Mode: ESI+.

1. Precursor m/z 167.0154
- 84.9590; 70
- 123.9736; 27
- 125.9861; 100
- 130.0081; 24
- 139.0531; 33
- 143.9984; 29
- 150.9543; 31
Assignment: Likely inorganic or metal-containing ion. Confidence 0.65. Elutes at 1.1 min.

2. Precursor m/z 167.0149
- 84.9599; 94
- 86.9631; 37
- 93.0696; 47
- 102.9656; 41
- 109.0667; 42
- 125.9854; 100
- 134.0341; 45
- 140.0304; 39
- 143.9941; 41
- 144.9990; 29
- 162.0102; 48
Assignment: Likely manganese adduct ion: MnC6H10NO+. Confidence 0.63. Elutes at 1.5 min.

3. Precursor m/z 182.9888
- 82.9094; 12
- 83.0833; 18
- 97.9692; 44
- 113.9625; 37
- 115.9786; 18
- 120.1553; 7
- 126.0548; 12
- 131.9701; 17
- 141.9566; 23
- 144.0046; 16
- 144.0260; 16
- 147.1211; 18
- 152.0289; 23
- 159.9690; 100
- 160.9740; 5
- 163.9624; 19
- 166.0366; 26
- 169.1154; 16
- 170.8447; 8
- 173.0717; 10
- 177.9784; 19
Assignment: Likely inorganic or metal-containing ion. Confidence 0.80. Elutes at 1.6 min.

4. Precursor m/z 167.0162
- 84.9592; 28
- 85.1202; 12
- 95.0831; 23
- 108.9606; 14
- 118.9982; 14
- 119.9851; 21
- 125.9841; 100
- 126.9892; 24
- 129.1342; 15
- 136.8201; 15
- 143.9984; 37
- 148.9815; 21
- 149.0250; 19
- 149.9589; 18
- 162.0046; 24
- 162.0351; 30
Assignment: Likely inorganic or metal-containing ion. A better scan would help confirm this. Confidence 0.78. Elutes at 2.0 min.

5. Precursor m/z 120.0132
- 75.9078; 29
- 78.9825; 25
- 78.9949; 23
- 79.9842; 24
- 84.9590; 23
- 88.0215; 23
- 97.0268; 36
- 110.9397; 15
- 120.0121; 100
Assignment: Likely inorganic or metal-containing ion. Confidence 0.65. Elutes at 2.5 min.

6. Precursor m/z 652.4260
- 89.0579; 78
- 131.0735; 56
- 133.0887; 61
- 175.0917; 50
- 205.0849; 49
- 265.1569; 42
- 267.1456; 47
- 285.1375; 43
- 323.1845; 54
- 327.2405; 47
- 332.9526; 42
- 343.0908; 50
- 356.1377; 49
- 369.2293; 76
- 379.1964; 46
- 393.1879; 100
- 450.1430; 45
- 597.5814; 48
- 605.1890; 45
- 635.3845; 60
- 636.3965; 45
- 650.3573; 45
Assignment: Best ion formula, uncertain: C32H62NO12+. This spectrum alone may not be enough to confirm it. Elutes at 3.2 min.

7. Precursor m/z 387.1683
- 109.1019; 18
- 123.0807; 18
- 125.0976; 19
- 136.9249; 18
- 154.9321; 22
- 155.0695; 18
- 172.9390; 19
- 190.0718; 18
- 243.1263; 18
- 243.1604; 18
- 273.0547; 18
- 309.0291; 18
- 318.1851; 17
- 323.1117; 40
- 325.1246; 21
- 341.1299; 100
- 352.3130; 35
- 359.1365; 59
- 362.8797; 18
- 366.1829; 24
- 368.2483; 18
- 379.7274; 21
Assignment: Best ion formula, uncertain: C24H23N2O3+. Much of the strong signal is not assigned to this ion. Elutes at 5.5 min.

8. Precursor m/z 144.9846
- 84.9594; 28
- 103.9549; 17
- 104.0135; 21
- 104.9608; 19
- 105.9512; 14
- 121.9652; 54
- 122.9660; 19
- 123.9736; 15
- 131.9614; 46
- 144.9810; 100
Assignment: Likely inorganic or metal-containing ion. Confidence 0.80. Elutes at 6.6 min.

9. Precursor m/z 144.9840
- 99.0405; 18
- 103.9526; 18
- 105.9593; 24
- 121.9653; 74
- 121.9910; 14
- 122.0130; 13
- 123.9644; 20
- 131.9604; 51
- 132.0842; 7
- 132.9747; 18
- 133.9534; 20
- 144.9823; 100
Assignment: Likely inorganic or metal-containing ion. Confidence 0.65. Elutes at 7.3 min.

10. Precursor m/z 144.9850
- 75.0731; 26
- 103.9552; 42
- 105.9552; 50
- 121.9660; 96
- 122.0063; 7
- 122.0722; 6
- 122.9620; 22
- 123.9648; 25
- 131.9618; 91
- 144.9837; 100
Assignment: Likely inorganic or metal-containing ion. Confidence 0.80. Elutes at 8.0 min.

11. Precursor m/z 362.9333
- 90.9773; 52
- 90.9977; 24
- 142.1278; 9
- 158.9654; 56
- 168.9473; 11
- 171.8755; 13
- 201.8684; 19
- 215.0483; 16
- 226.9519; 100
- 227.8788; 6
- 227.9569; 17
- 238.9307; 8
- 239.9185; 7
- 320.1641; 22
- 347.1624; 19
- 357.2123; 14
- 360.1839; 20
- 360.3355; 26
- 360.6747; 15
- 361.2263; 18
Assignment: Likely inorganic or metal-containing ion. A better scan would help confirm this. Confidence 0.76. Elutes at 8.8 min.

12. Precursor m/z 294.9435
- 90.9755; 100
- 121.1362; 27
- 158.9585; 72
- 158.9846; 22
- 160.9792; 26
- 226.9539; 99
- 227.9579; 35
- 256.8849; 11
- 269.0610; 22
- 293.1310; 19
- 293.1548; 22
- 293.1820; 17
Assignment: Likely inorganic or metal-containing ion. Confidence 0.65. Elutes at 9.0 min.

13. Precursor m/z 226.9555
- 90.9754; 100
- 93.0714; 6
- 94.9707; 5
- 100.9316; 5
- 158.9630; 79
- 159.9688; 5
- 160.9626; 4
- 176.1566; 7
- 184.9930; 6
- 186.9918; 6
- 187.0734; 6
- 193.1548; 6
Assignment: Likely inorganic or metal-containing ion. A better scan would help confirm this. Confidence 0.68. Elutes at 9.1 min.

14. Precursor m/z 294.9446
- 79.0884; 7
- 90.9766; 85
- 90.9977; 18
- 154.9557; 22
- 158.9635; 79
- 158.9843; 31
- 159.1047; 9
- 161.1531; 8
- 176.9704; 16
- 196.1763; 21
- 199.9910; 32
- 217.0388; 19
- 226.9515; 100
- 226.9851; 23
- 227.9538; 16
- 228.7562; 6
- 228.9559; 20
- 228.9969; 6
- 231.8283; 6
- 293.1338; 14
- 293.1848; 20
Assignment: Likely inorganic or metal-containing ion. Confidence 0.65. Elutes at 9.4 min.

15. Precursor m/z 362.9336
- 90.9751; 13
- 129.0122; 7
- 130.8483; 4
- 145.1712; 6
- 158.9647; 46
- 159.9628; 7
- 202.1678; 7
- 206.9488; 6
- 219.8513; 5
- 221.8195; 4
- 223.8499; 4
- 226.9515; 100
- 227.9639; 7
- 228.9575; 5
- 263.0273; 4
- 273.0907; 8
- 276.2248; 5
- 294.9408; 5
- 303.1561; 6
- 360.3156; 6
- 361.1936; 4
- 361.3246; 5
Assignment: Likely inorganic or metal-containing ion. A better scan would help confirm this. Confidence 0.77. Elutes at 9.4 min.

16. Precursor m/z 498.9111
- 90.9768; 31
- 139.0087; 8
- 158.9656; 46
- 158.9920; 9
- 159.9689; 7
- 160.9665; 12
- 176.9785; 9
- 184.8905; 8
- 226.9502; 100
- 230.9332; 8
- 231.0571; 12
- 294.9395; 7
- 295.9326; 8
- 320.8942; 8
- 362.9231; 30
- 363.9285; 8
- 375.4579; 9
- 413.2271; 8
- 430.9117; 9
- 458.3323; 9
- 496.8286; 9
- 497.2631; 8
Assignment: Likely inorganic or metal-containing ion. Confidence 0.65. Elutes at 9.5 min.

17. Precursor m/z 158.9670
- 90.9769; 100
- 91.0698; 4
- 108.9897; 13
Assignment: Likely salt cluster ion: C2H2O4Na3+. Confidence 0.97. Elutes at 9.6 min.

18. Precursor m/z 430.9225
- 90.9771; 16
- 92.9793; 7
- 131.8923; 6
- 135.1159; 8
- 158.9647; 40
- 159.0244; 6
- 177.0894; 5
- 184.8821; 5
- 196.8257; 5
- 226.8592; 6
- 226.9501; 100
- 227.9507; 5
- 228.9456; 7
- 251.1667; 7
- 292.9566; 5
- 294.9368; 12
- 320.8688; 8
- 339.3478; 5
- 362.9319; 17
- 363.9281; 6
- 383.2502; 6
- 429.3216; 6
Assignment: Likely inorganic or metal-containing ion. Confidence 0.80. Elutes at 9.6 min.

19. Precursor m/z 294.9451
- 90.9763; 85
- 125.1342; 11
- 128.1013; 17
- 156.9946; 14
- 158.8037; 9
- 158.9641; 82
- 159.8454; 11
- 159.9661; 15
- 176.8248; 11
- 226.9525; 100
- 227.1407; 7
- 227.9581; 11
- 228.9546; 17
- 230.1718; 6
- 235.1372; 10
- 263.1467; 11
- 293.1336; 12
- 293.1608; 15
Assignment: Likely inorganic or metal-containing ion. Confidence 0.80. Elutes at 9.9 min.

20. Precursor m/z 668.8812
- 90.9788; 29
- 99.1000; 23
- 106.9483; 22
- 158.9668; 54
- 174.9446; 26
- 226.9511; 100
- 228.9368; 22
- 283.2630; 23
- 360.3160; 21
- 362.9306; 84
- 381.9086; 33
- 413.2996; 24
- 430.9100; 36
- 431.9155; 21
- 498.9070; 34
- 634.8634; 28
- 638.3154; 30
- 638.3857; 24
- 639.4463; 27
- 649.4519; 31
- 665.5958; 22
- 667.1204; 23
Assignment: Likely inorganic or metal-containing ion. Confidence 0.65. Elutes at 10.0 min.

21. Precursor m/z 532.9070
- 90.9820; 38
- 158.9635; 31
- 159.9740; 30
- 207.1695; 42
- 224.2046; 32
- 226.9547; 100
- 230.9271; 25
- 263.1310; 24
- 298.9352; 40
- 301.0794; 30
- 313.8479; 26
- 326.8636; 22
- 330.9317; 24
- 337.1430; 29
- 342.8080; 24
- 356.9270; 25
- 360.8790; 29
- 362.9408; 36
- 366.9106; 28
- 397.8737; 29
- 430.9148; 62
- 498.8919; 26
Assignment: Likely inorganic or metal-containing ion. Confidence 0.65. Elutes at 10.0 min.

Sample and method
Sample origin: Homo sapiens
Acquired on: maXis
Run details: extract: ethanol-water (1:1); material: swab of mobile phone surface; method: C18 reverse phase, ESI positive, maXis
Data set: Trace detection of skin molecules on objects Volunteers 12-39 MS/MS Data
